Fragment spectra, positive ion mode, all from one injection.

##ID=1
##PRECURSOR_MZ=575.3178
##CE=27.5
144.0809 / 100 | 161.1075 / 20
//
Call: Tentative formulas, best first: C27H47N2O11+ (score 0.51, explains 94%). Under C27H47N2O11+: fragments: 161.1075 C10H13N2+, 144.0809 C10H10N+.

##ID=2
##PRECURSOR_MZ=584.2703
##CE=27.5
249.1122 / 100 <C14H17O4+> | 159.0806 / 9 <C11H11O+> | 233.1172 / 9 <C14H17O3+> | 85.0291 / 9 <C4H5O2+> | 71.0500 / 8 <C4H7O+> |
187.0754 / 8 <C12H11O2+> | 131.0857 / 6 <C10H11+> | 251.1277 / 5 <C14H19O4+> | 204.0782 / 5 | 189.0910 / 4 <C12H13O2+>
//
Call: [M+NH4]+ of C28H38O12; a weak lead is COc1cc(C2c3c(cc(OC)c(O)c3OC)CC(CO)C2COC2OC(C)C(O)C(O)C2O)cc(OC)c1O or something close to it. Class: Lignan glycosides. Estimated probability 0.52.
Structure candidates for C28H38O12 [M+NH4]+, most likely first: COc1cc(C2c3c(cc(OC)c(O)c3OC)CC(CO)C2COC2OC(C)C(O)C(O)C2O)cc(OC)c1O (0.14); COc1cc(C2c3c(cc(OC)c(O)c3OC)CC(COC3OC(C)C(O)C(O)C3O)C2CO)cc(OC)c1O (0.10); not listed (0.76)

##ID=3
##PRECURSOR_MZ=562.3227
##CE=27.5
365.2325 / 100 <C21H33O5+> | 291.1953 / 91 <C18H27O3+> | 81.0342 / 81 <C5H5O+> | 267.1593 / 59 <C15H23O4+> | 81.0706 / 48 <C6H9+> |
67.0551 / 45 <C5H7+> | 69.0707 / 38 <C5H9+> | 55.0551 / 34 <C4H7+> | 95.0494 / 34 <C6H7O+> | 91.0549 / 33 <C7H7+>
//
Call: Likely formula C27H44O11 ([M+NH4]+, ion C27H48NO11+). Estimated probability 0.86.

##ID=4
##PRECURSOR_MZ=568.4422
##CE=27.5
57.0708 / 100 <C4H9+> | 71.0864 / 78 <C5H11+> | 85.1019 / 62 <C6H13+> | 59.0500 / 45 <C3H7O+> | 73.0292 / 31 <C3H5O2+> |
311.2947 / 22 <C20H39O2+> | 284.2949 / 22 <C18H38NO+> | 117.0913 / 14 <C6H13O2+> | 88.0764 / 14 | 271.2630 / 12 <C17H35O2+>
//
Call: Tentative composition C29H62NO9+. The call may need more than this one scan. Estimated probability 0.60.

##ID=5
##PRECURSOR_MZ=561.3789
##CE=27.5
67.0551 / 100 <C5H7+> | 561.3761 / 91 <C33H53O7+ (precursor)> | 81.0706 / 85 <C6H9+> | 93.0705 / 84 <C7H9+> | 79.0550 / 76 <C6H7+> |
91.0549 / 67 <C7H7+> | 107.0861 / 58 <C8H11+> | 95.0861 / 52 <C7H11+> | 543.3665 / 51 | 105.0703 / 45 <C8H9+>
//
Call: Likely formula C33H52O7 ([M+H]+, ion C33H53O7+). Estimated probability 0.75.

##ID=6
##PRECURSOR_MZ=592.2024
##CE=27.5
114.0553 / 100 <C5H8NO2+> | 177.0547 / 63 <C10H9O3+> | 430.1500 / 43 <C22H24NO8+> | 96.0449 / 35 <C5H6NO+> | 329.1020 / 21 <C18H17O6+> |
123.0442 / 13 <C7H7O2+> | 70.0659 / 12 <C4H8N+> | 147.0439 / 7 <C9H7O2+> | 55.0187 / 7 <C3H3O+> | 149.0599 / 5 <C9H9O2+>
//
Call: Tentative composition C28H34NO13+. Estimated probability 0.75.

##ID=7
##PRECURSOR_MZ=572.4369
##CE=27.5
89.0603 / 100 <C4H9O2+> | 71.0863 / 89 <C5H11+> | 133.0861 / 71 <C6H13O3+> | 85.1018 / 52 <C6H13+> | 57.0708 / 47 <C4H9+> |
177.1122 / 32 <C8H17O4+> | 59.0500 / 18 <C3H7O+> | 371.2282 / 17 <C16H35O9+> | 79.0549 / 16 <C6H7+> | 67.0551 / 14 <C5H7+>
//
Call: [M+NH4]+ of C28H58O10; a weak lead is CCCCCCCCCCOCCOCCOCCOCCOCCOCCOCCOCCOCCO or something close to it. Class: Organooxygen compounds. Estimated probability 0.60.
Structure candidates for C28H58O10 [M+NH4]+, most likely first: CCCCCCCCCCOCCOCCOCCOCCOCCOCCOCCOCCOCCO (0.60); not listed (0.40)

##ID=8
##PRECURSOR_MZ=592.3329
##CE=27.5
395.2426 / 100 <C22H35O6+> | 413.2534 / 68 <C22H37O7+> | 377.2322 / 42 | 67.0551 / 39 <C5H7+> | 97.1017 / 37 <C7H13+> |
125.0963 / 32 <C8H13O+> | 81.0706 / 31 <C6H9+> | 55.0551 / 29 <C4H7+> | 91.0548 / 26 <C7H7+> | 189.1122 / 24 <C9H17O4+>
//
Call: Tentative composition C28H50NO12+. Estimated probability 0.66.

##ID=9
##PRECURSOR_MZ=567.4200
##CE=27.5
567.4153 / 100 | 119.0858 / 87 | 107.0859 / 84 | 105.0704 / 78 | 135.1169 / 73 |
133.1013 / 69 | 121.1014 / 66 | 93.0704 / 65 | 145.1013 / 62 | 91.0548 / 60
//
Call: Tentative formulas, best first: C40H55O2+ (score 0.83, explains 82%). The first would be C40H54O2 as [M+H]+. Under C40H55O2+: fragments: 145.1013 C11H13+, 135.1169 C10H15+, 133.1013 C10H13+, 121.1014 C9H13+, 119.0858 C9H11+, 107.0859 C8H11+, 105.0704 C8H9+, 93.0704 C7H9+, 91.0548 C7H7+.

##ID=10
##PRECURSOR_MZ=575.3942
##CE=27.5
67.0551 / 100 <C5H7+> | 81.0706 / 92 <C6H9+> | 93.0704 / 86 <C7H9+> | 79.0549 / 86 <C6H7+> | 91.0548 / 78 <C7H7+> |
95.0861 / 72 <C7H11+> | 105.0703 / 72 <C8H9+> | 55.0551 / 57 <C4H7+> | 543.3680 / 54 <C33H51O6+ (loss of CH4O)> | 525.3585 / 49 <C33H49O5+ (loss of CH6O2)>
//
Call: Likely formula C34H54O7 ([M+H]+, ion C34H55O7+). Estimated probability 0.76.

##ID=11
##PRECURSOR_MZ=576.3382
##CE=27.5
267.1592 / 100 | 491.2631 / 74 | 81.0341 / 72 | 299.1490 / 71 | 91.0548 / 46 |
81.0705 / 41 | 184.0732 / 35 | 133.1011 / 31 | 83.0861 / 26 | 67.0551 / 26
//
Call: Low-mass fragments fit 133.1011 C10H13+, 91.0548 C7H7+, 83.0861 C6H11+.

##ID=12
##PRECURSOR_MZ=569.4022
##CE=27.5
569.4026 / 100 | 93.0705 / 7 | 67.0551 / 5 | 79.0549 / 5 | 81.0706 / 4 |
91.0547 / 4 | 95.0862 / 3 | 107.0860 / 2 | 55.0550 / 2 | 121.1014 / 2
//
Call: Low-mass fragments fit 121.1014 C9H13+, 107.0860 C8H11+, 93.0705 C7H9+, 91.0547 C7H7+.

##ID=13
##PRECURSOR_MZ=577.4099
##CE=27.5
81.0706 / 100 <C6H9+> | 67.0551 / 94 <C5H7+> | 93.0704 / 82 <C7H9+> | 79.0549 / 79 <C6H7+> | 95.0861 / 73 <C7H11+> |
91.0548 / 73 <C7H7+> | 527.3734 / 56 <C33H51O5+ (loss of CH6O2)> | 105.0703 / 55 <C8H9+> | 107.0860 / 48 <C8H11+> | 119.0858 / 48 <C9H11+>
//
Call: Likely formula C34H56O7 ([M+H]+, ion C34H57O7+). Estimated probability 0.76.

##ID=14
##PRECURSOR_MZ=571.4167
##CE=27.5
57.0708 / 100 <C4H9+> | 71.0864 / 69 <C5H11+> | 85.1019 / 55 <C6H13+> | 59.0501 / 34 <C3H7O+> | 90.0193 / 24 |
99.1174 / 11 <C7H15+> | 213.2213 / 11 <C14H29O+> | 89.0604 / 11 | 117.0916 / 10 <C6H13O2+> | 155.1799 / 7 <C11H23+>
//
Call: Tentative composition C30H60NaO8+. The call may need more than this one scan. Estimated probability 0.64.
Structure candidates for C30H60O8 [M+Na]+, most likely first: CCCCCCCCCCCCCCCCCC(=O)OCCOCCOCCOCCOCCOCCO (0.10); not listed (0.90)

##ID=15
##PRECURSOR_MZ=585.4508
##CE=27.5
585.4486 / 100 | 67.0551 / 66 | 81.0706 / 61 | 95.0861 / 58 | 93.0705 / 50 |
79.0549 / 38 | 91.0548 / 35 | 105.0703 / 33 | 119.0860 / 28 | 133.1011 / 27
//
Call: Low-mass fragments fit 133.1011 C10H13+, 119.0860 C9H11+, 105.0703 C8H9+, 95.0861 C7H11+, 91.0548 C7H7+.

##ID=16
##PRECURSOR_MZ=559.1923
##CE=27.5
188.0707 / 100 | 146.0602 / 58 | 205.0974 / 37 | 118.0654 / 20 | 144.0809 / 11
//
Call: Tentative formulas, best first: C27H31N2O11+ (score 0.59, explains 94%). Under C27H31N2O11+: fragment formulas: 205.0974 C11H13N2O2+, 188.0707 C11H10NO2+, 146.0602 C9H8NO+, 144.0809 C10H10N+, 118.0654 C8H8N+.

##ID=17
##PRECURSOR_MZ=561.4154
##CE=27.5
81.0706 / 100 <C6H9+> | 67.0551 / 83 <C5H7+> | 93.0705 / 67 <C7H9+> | 79.0550 / 61 <C6H7+> | 91.0549 / 59 <C7H7+> |
95.0861 / 46 <C7H11+> | 71.0500 / 43 <C4H7O+> | 107.0860 / 39 <C8H11+> | 105.0704 / 35 <C8H9+> | 133.1014 / 33 <C10H13+>
//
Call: Tentative composition C34H57O6+. Estimated probability 0.59.

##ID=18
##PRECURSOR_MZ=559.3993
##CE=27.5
79.0550 / 100 <C6H7+> | 67.0551 / 89 <C5H7+> | 81.0706 / 83 <C6H9+> | 93.0705 / 78 <C7H9+> | 91.0548 / 68 <C7H7+> |
105.0703 / 58 <C8H9+> | 541.3879 / 57 <C34H53O5+ (loss of H2O)> | 95.0860 / 48 <C7H11+> | 335.2577 / 46 <C21H35O3+> | 281.1752 / 37 <C16H25O4+>
//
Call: Tentative composition C34H55O6+. Estimated probability 0.81.

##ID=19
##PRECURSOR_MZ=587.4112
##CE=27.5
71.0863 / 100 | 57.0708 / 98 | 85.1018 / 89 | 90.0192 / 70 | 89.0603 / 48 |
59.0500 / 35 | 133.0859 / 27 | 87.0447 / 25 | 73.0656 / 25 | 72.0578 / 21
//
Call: Low-mass fragments fit 133.0859 C6H13O3+, 89.0603 C4H9O2+.

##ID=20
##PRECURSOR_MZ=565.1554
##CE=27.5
313.0704 / 100 <C17H13O6+> | 433.1132 / 47 <C21H21O10+> | 283.0600 / 46 <C16H11O5+> | 565.1552 / 44 <C26H29O14+ (precursor)> | 284.0677 / 27 <C16H12O5+•> |
415.1023 / 21 <C21H19O9+> | 337.0702 / 19 <C19H13O6+> | 397.0921 / 15 <C21H17O8+> | 323.0903 / 11 | 121.0287 / 10 <C7H5O2+>
//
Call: [M+H]+ of C26H28O14; a weak lead is O=c1cc(-c2ccc(O)cc2)oc2c(C3OC(CO)C(O)C(O)C3OC3OC(CO)C(O)C3O)c(O)cc(O)c12 or something close to it. Estimated probability 0.52.
Structure candidates for C26H28O14 [M+H]+, most likely first: Isovitexin 2''-O-arabinoside, O=c1cc(-c2ccc(O)cc2)oc2cc(O)c(C3OC(CO)C(O)C(O)C3OC3OCC(O)C(O)C3O)c(O)c12 (0.10); O=c1cc(-c2ccc(O)cc2)oc2c(C3OC(CO)C(O)C(O)C3OC3OCC(O)C(O)C3O)c(O)cc(O)c12 (0.06); O=c1cc(-c2ccc(O)cc2)oc2c(C3OC(CO)C(O)C(O)C3OC3OC(CO)C(O)C3O)c(O)cc(O)c12 (0.04); not listed (0.80)

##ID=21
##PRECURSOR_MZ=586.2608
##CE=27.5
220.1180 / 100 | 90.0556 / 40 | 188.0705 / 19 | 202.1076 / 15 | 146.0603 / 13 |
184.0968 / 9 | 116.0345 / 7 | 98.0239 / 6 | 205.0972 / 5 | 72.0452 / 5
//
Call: Low-mass fragments fit 116.0345 C4H6NO3+, 98.0239 C4H4NO2+.

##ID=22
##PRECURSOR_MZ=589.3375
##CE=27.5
291.1956 / 100 <C18H27O3+> | 589.3362 / 69 <C33H49O9+ (precursor)> | 91.0548 / 37 <C7H7+> | 81.0706 / 36 <C6H9+> | 67.0551 / 30 <C5H7+> |
133.1014 / 29 <C10H13+> | 79.0549 / 28 <C6H7+> | 93.0705 / 28 <C7H9+> | 105.0703 / 27 <C8H9+> | 55.0551 / 23 <C4H7+>
//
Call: Tentative composition C33H49O9+. Estimated probability 0.60.

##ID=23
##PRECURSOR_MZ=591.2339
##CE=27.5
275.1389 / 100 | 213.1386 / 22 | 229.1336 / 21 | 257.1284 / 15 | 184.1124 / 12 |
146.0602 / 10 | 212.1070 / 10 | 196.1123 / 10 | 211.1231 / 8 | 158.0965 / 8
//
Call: Tentative formulas, best first: C32H35N2O9+ (score 0.69, explains 100%). The first would be C32H34N2O9 as [M+H]+. Under C32H35N2O9+: main product ions: 275.1389 C15H19N2O3+, 257.1284 C15H17N2O2+, 229.1336 C14H17N2O+, 213.1386 C14H17N2+, 212.1070 C14H14NO+, 211.1231 C14H15N2+, 196.1123 C14H14N+, 184.1124 C13H14N+, 158.0965 C11H12N+, 146.0602 C9H8NO+.

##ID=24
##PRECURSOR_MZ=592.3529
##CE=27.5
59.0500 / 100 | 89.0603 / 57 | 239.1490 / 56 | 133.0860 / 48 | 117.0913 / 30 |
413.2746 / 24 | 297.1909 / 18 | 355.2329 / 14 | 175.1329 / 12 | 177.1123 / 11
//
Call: Low-mass fragments fit 133.0860 C6H13O3+, 117.0913 C6H13O2+, 89.0603 C4H9O2+.

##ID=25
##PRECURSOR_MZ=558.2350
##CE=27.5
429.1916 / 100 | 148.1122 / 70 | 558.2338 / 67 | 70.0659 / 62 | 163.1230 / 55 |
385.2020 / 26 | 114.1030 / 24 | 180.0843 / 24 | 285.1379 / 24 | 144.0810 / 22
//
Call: Low-mass fragments fit 163.1230 C10H15N2+, 148.1122 C10H14N+, 144.0810 C10H10N+, 114.1030 C5H12N3+.

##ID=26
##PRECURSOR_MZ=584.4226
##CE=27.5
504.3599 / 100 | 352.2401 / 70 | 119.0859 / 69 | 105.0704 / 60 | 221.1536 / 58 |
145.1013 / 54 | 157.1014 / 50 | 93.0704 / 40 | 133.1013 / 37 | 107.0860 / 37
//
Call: Low-mass fragments fit 157.1014 C12H13+, 145.1013 C11H13+, 133.1013 C10H13+, 119.0859 C9H11+, 107.0860 C8H11+, 105.0704 C8H9+, 93.0704 C7H9+.

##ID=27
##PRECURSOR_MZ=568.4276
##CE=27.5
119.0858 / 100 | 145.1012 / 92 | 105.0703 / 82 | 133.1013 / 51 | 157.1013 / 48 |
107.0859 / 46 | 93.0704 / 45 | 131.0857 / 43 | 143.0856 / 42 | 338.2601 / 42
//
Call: Tentative formulas, best first: C36H59NO2P+ (score 0.09, explains 96%). Low-mass fragments fit 157.1013 C12H13+, 145.1012 C11H13+, 143.0856 C11H11+, 133.1013 C10H13+, 131.0857 C10H11+, 119.0858 C9H11+, 107.0859 C8H11+, 105.0703 C8H9+, 93.0704 C7H9+.

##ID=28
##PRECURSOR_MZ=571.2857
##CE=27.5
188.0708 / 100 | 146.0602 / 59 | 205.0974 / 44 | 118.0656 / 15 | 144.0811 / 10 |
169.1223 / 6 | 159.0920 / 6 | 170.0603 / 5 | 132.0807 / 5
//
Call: Tentative formulas, best first: C27H43N2O11+ (score 0.46, explains 86%). Low-mass fragments fit 169.1223 C10H17O2+, 159.0920 C10H11N2+, 144.0811 C10H10N+, 118.0656 C8H8N+.

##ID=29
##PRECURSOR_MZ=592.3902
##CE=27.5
89.0603 / 100 <C4H9O2+> | 133.0860 / 66 <C6H13O3+> | 177.1123 / 24 <C8H17O4+> | 59.0500 / 20 <C3H7O+> | 151.0390 / 12 <C8H7O3+> |
87.0447 / 10 <C4H7O2+> | 459.2807 / 10 <C20H43O11+> | 193.0861 / 10 <C11H13O3+> | 194.0891 / 5 | 221.1380 / 5 <C10H21O5+>
//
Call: Likely formula C26H54O13 ([M+NH4]+, ion C26H58NO13+). Estimated probability 0.73.
Structure candidates for C26H54O13 [M+NH4]+, most likely first: CCOCCOCCOCCOCCOCCOCCOCCOCCOCCOCCOCCOCCO (0.30); OCCOCCOCCOCCOCCOCCCCOCCOCCOCCOCCOCCOCCO (0.05); not listed (0.65)

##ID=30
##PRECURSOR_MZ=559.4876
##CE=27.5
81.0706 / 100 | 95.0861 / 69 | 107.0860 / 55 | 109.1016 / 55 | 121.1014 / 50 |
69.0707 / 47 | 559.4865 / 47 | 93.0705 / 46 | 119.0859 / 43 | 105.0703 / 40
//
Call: Low-mass fragments fit 121.1014 C9H13+, 119.0859 C9H11+, 109.1016 C8H13+, 107.0860 C8H11+, 105.0703 C8H9+, 95.0861 C7H11+.

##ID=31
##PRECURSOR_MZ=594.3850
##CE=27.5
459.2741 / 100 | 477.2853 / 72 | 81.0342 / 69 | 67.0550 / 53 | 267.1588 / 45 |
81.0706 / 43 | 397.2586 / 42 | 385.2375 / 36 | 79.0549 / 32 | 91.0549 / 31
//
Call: Unknown.

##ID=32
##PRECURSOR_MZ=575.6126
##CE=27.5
95.0861 / 100 <C7H11+> | 81.0705 / 100 <C6H9+> | 67.0551 / 79 <C5H7+> | 69.0707 / 74 <C5H9+> | 57.0708 / 65 <C4H9+> |
83.0862 / 55 <C6H11+> | 109.1015 / 51 <C8H13+> | 55.0551 / 46 <C4H7+> | 71.0863 / 43 <C5H11+> | 97.1016 / 41 <C7H13+>
//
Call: Tentative composition C40H79O+. Estimated probability 0.81.

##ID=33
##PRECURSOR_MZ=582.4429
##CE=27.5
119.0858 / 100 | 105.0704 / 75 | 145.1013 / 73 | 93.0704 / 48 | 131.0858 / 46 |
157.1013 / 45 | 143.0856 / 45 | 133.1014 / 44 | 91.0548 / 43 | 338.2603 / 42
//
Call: Low-mass fragments fit 157.1013 C12H13+, 145.1013 C11H13+, 143.0856 C11H11+, 133.1014 C10H13+, 131.0858 C10H11+, 119.0858 C9H11+, 105.0704 C8H9+, 93.0704 C7H9+, 91.0548 C7H7+.

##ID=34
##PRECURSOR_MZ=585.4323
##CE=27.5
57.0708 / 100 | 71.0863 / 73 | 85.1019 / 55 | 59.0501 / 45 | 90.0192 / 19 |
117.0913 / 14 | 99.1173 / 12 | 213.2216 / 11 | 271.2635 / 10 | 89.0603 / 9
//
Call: Low-mass fragments fit 117.0913 C6H13O2+, 99.1173 C7H15+.

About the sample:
Study organism: Tamarindus indica
Mass spectrometer: Q Exactive
Study: Reference metabolome of Tamarindus indica, several tissues, redundant spectra removed
